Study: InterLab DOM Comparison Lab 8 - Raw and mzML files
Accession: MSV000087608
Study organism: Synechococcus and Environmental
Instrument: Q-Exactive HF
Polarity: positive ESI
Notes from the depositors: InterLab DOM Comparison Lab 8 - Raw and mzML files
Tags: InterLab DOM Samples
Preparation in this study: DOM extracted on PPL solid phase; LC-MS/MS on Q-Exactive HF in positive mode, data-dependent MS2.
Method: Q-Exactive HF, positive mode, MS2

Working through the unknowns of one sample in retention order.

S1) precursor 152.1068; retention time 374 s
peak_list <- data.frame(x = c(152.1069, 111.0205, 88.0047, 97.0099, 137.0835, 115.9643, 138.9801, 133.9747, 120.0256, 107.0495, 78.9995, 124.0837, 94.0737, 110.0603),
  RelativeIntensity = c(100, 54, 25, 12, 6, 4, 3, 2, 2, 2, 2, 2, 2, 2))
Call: Likely formula C9H13NO ([M+H]+, ion C9H14NO+).

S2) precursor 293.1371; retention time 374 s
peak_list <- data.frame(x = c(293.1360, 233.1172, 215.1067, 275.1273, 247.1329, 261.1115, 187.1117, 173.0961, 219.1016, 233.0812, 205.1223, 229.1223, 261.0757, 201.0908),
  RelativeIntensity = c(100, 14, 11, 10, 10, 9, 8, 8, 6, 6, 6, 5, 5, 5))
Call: Precursor loses H2O to 275.1273, CH4O to 261.1115, CH2O2 to 247.1329, C2H4O2 to 233.1172. By mass alone: 173.0961 C12H13O+. Formula: undetermined. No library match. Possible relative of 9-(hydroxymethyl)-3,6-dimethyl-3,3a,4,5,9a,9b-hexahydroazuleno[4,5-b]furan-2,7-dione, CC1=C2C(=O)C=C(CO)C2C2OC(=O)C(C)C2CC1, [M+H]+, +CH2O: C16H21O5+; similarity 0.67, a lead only.

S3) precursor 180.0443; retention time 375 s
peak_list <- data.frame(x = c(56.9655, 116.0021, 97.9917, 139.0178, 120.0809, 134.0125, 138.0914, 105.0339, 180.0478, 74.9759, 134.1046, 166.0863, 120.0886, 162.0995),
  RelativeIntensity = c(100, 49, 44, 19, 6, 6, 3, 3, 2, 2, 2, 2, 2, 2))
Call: Probably not a sample metabolite as such: calcium adduct ion, CaC6H10N3O+.

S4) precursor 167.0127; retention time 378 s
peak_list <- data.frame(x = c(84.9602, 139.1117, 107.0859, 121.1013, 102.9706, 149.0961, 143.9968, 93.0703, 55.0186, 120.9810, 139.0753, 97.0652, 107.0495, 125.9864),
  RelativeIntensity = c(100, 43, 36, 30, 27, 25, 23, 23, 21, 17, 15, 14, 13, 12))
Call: Likely inorganic or metal-containing ion. This scan alone may not settle the call.

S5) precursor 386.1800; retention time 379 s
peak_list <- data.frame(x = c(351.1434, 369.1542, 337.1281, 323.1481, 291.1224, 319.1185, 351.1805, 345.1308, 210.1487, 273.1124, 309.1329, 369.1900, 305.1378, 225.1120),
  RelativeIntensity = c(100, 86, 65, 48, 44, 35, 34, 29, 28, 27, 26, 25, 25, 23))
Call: Precursor loses NH3 to 369.1542, H2O + NH3 to 351.1434, C6H8O6 to 210.1487. Candidate ion formulas, none certain: C18H28NO8+, score 0.50. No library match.

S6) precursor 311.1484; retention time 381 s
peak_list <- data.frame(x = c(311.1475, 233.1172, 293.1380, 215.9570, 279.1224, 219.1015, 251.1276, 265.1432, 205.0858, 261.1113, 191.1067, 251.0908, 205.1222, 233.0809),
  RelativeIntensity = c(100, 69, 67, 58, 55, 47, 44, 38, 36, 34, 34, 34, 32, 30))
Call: Precursor loses H2O to 293.1380, CH4O to 279.1224, CH2O2 to 265.1432, C2H4O2 to 251.1276. Formula: undetermined. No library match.

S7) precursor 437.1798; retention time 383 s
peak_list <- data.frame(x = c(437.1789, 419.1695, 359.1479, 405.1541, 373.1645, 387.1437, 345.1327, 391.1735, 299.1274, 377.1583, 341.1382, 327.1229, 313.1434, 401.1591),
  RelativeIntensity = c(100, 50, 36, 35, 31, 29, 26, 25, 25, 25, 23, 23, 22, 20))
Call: Precursor loses H2O to 419.1695, CH4O to 405.1541, 2 H2O to 401.1591, CH2O2 + H2O to 373.1645. Formula: undetermined. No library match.

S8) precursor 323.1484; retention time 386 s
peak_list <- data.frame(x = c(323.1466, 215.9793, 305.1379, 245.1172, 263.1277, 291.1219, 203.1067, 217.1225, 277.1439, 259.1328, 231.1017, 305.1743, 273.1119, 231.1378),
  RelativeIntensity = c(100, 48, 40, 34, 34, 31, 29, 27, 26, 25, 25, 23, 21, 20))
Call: Precursor loses H2O to 305.1379, CH4O to 291.1219, CH2O2 to 277.1439, C2H4O2 to 263.1277. Formula: undetermined. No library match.
